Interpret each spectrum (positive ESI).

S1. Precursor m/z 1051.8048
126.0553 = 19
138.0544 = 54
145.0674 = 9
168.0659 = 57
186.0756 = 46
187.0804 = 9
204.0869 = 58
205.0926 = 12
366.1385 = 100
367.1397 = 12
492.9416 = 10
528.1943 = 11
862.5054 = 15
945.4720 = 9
Fragments with one fitting formula: 168.0659 C8H10NO3+, 126.0553 C6H8NO2+. Retention time: 4.1 min.

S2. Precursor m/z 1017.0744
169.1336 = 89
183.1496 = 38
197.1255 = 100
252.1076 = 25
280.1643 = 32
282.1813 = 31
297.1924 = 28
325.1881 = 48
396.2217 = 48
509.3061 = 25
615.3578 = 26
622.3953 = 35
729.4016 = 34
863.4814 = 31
Fragments with one fitting formula: 169.1336 C9H17N2O+. Retention time: 4.7 min.

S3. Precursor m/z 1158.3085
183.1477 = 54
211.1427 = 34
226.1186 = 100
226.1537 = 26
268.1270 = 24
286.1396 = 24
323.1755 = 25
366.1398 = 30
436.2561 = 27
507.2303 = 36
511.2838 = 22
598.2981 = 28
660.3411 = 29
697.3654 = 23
Unknown. Retention time: 5.1 min.

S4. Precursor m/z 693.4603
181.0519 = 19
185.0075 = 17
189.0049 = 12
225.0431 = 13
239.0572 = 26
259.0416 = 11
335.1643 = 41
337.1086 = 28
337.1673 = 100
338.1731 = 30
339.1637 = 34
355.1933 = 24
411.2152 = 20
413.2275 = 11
Candidate ion formulas, none certain: C38H66N2O7P+ (97% of fragment height). Retention time: 8.2 min.

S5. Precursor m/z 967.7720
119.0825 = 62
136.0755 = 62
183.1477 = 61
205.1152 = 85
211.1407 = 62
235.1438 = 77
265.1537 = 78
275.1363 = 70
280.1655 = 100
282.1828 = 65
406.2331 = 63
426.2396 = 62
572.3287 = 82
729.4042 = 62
Best ion formula, uncertain: C62H104NaO6+. Retention time: 4.3 min.

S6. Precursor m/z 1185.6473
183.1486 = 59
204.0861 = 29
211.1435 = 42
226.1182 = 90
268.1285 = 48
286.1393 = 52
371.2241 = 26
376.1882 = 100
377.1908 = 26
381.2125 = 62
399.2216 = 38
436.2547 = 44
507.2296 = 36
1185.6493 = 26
No confident match or formula. Retention time: 5.1 min.

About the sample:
Species: Homo sapiens
Acquired on: maXis
This injection: clinical group: healthy; material: breast milk; extract: methanol-water (4:1); method: positive ESI, C18 RP-UPLC, maXis Impact, 10 uL injection
Repository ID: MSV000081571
